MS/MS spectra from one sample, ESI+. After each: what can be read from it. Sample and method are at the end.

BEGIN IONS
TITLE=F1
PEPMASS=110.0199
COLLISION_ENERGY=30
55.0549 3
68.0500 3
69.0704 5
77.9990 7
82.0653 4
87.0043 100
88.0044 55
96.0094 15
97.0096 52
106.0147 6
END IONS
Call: Likely magnesium adduct ion: MgC2H4N3O+. A better scan would help confirm this. Estimated probability 0.89. It comes off at 9.0 min.

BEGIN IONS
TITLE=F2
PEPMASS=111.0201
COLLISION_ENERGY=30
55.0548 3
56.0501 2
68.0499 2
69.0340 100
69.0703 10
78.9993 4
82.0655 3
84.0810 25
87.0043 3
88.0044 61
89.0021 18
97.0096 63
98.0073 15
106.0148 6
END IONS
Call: No formula scored well. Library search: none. It comes off at 9.0 min.

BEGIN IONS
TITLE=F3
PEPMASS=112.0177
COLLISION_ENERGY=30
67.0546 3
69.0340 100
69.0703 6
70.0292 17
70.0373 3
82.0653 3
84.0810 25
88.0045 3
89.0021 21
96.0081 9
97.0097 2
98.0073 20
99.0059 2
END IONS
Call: No formula scored well. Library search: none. The spectrum may be mixed. It comes off at 9.0 min.

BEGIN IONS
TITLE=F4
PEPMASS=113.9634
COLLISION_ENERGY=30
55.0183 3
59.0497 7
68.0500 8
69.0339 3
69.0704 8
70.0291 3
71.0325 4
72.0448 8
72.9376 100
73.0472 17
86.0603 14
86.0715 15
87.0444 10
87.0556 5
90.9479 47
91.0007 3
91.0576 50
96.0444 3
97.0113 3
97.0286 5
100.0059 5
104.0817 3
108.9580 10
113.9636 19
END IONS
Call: No formula scored well. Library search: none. The spectrum may be mixed. It comes off at 9.0 min.

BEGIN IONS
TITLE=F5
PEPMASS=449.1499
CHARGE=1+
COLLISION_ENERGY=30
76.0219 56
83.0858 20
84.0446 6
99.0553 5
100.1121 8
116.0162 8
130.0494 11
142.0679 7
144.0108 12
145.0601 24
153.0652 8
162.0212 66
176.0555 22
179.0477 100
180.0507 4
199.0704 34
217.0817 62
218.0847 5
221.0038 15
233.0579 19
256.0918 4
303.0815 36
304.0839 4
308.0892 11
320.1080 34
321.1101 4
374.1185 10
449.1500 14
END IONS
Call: Likely iron adduct ion: FeC18H35NO6S+. Estimated probability 0.58. It comes off at 9.0 min.

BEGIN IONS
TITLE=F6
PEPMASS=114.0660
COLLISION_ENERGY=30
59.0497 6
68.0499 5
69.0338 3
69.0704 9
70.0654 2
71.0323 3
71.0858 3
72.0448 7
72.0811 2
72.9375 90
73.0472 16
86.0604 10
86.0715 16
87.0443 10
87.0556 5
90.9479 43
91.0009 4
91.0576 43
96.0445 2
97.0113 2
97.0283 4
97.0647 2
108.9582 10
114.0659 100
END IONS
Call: Best ion formula, uncertain: C4H8N3O+. This spectrum alone may not be enough to confirm it. The spectrum may be mixed. It comes off at 9.0 min.

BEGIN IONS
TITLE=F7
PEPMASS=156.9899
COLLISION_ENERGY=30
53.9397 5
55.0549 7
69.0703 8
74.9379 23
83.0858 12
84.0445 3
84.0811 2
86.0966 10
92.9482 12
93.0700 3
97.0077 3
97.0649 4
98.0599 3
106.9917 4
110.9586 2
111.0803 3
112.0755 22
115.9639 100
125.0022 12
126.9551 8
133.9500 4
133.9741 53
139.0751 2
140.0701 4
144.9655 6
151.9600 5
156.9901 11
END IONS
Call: Reads as inorganic or metal-containing ion. Estimated probability 0.80. It comes off at 9.0 min.

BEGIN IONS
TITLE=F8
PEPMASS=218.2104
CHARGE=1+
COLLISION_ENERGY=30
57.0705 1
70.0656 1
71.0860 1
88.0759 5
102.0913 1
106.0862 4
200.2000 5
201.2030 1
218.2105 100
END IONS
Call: [M+H]+ of C12H27NO2; best candidate, uncertain: 2-[2-hydroxyethyl(octyl)amino]ethanol, CCCCCCCCN(CCO)CCO. Estimated probability 0.59. It comes off at 9.0 min.
Peak assignments: 57.0705 = C4H9+ | 70.0656 = C4H8N+ | 71.0860 = C5H11+ | 88.0759 = C4H10NO+ | 102.0913 = C5H12NO+ | 106.0862 = C4H12NO2+ | 200.2000 = C12H26NO+ loss of H2O | 218.2105 = C12H28NO2+ (precursor)
Chance of each structure: 2-[2-hydroxyethyl(octyl)amino]ethanol, CCCCCCCCN(CCO)CCO as [M+H]+, p=0.59 | Dodecanoic acid, CCCCCCCCCCCC(=O)O as [M+NH4]+, p=0.07 | not listed, p=0.34

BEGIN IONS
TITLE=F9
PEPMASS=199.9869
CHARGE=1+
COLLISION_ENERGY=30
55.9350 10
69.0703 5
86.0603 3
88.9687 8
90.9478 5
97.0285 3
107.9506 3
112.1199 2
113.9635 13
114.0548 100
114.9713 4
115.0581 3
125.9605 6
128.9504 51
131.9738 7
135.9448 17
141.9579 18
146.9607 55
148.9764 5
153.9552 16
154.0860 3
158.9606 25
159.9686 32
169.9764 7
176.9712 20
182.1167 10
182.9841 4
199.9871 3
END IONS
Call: Reads as inorganic or metal-containing ion. Estimated probability 0.80. It comes off at 9.1 min.

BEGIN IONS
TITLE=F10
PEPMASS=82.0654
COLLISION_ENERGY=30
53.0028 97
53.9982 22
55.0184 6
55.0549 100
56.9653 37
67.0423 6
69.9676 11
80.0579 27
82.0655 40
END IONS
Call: Mass differences fit HCN to 55.0549. No formula scored well. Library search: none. It comes off at 9.1 min.

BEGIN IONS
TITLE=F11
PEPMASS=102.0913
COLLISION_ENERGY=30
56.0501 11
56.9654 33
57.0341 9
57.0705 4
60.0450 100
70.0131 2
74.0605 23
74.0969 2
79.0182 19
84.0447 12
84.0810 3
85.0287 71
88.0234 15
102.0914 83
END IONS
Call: Ion formula C5H12NO+; adduct and structure open. May be an in-source fragment. The spectrum may be mixed. It comes off at 9.1 min.

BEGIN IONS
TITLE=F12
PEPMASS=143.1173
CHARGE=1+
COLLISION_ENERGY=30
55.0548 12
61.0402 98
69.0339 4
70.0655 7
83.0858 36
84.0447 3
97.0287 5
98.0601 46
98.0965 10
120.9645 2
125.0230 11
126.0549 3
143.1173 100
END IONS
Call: Ion C7H15N2O+, likely [M+H]+ of C7H14N2O; structure open. Estimated probability 0.84. It comes off at 9.1 min.
Peak assignments: 55.0548 = C4H7+ loss of C3H8N2O | 69.0339 = C4H5O+ loss of C3H10N2 | 70.0655 = C4H8N+ loss of C3H7NO | 83.0858 = C6H11+ loss of CH4N2O | 98.0601 = C5H8NO+ loss of C2H7N | 98.0965 = C6H12N+ loss of CH3NO | 143.1173 = C7H15N2O+ (precursor)
Chance of each structure for C7H14N2O [M+H]+: cyclohexylurea, NC(=O)NC1CCCCC1, p=0.22 | N-cyclohexyl-N-methylnitrous amide, CN(N=O)C1CCCCC1, p=0.05 | N-(cyclohexylamino)formamide, O=CNNC1CCCCC1, p=0.03 | not listed, p=0.70

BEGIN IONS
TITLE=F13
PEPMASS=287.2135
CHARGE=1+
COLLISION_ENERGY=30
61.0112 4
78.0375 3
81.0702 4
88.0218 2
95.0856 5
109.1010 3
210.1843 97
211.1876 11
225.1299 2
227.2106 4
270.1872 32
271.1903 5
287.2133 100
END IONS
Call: Best ion formula, uncertain: C15H31N2OS+. Estimated probability 0.58. It comes off at 9.1 min.
Peak assignments: 81.0702 = C6H9+ | 95.0856 = C7H11+ | 210.1843 = C13H24NO+ loss of C2H7NS | 227.2106 = C13H27N2O+ loss of C2H4S | 287.2133 = C15H31N2OS+ (precursor)

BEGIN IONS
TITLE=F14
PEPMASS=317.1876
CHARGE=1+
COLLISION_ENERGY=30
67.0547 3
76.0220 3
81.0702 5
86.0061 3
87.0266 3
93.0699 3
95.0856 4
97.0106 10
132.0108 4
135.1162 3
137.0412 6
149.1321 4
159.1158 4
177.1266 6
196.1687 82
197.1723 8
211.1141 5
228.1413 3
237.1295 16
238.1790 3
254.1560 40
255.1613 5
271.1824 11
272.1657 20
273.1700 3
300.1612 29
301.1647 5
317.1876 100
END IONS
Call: Ion C15H29N2O3S+, likely [M+H]+ of C15H28N2O3S; structure open. Estimated probability 0.76. It comes off at 9.1 min.
Peak assignments: 67.0547 = C5H7+ | 81.0702 = C6H9+ | 95.0856 = C7H11+ | 97.0106 = C5H5S+ | 132.0108 = C4H6NO2S+ | 137.0412 = C8H9S+ | 149.1321 = C11H17+ | 159.1158 = C12H15+ | 177.1266 = C12H17O+ | 196.1687 = C12H22NO+ | 211.1141 = C12H19OS+ | 228.1413 = C12H22NOS+ loss of C3H7NO2 | 237.1295 = C14H21OS+ loss of CH8N2O2 | 254.1560 = C14H24NOS+ loss of CH5NO2 | 317.1876 = C15H29N2O3S+ (precursor)

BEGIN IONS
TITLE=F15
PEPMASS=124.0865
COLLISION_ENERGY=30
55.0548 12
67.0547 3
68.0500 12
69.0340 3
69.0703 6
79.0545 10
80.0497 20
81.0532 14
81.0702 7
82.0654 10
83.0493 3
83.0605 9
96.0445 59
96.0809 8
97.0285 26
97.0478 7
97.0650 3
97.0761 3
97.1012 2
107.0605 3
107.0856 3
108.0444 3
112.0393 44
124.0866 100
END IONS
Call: Best ion formula, uncertain: C6H10N3+. The spectrum may be mixed. It comes off at 9.1 min.

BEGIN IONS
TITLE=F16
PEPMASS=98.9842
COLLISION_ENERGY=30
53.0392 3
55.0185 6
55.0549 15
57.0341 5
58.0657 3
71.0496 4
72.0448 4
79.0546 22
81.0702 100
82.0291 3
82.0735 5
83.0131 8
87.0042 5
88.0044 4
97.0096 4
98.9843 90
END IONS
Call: No formula scored well. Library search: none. The spectrum may be mixed. It comes off at 9.1 min.

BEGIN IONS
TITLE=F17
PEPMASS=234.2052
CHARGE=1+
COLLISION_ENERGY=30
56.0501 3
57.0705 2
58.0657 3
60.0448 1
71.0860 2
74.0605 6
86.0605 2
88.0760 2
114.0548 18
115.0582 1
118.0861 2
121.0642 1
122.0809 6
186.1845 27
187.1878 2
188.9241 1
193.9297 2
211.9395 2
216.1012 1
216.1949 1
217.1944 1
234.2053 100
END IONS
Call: Ion C12H28NO3+, likely [M+H]+ of C12H27NO3; structure open. Estimated probability 0.79. It comes off at 9.2 min.
Peak assignments: 56.0501 = C3H6N+ | 57.0705 = C4H9+ | 58.0657 = C3H8N+ | 71.0860 = C5H11+ | 74.0605 = C3H8NO+ | 86.0605 = C4H8NO+ | 88.0760 = C4H10NO+ | 118.0861 = C5H12NO2+ | 122.0809 = C4H12NO3+ | 186.1845 = C11H24NO+ loss of CH4O2 | 234.2053 = C12H28NO3+ (precursor)
Chance of each structure for C12H27NO3 [M+H]+: N,N-bis(2-hydroxyethyl)octan-1-amine oxide, CCCCCCCC[N+]([O-])(CCO)CCO, p=0.52 | CCCCC(CC)C[N+]([O-])(CCO)CCO (in silico), p=0.03 | not listed, p=0.45

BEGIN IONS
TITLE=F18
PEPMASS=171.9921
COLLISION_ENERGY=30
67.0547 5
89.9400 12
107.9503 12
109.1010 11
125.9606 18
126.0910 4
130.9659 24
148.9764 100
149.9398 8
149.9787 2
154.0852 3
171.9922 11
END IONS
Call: Reads as inorganic or metal-containing ion. Estimated probability 0.80. It comes off at 9.2 min.

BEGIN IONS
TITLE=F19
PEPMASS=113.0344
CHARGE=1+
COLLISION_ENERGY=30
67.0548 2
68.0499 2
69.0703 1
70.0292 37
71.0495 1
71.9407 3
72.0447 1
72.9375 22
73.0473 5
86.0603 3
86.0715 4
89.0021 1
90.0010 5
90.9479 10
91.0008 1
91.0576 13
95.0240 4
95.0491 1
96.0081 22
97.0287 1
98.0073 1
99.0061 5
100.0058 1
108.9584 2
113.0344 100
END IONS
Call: [M+H]+ of C4H4N2O2; best candidate, uncertain: Uracil, O=c1cc[nH]c(=O)[nH]1. It comes off at 9.2 min.

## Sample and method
Organism: Homo sapiens
Material: colorectal cancer cells
Strain: RKO
Method: positive mode, HSS T3 reversed phase
Genotype: SIRT3 knockdown (shSIRT3)
Time: 72 h pyruvate deprivation
Treatment: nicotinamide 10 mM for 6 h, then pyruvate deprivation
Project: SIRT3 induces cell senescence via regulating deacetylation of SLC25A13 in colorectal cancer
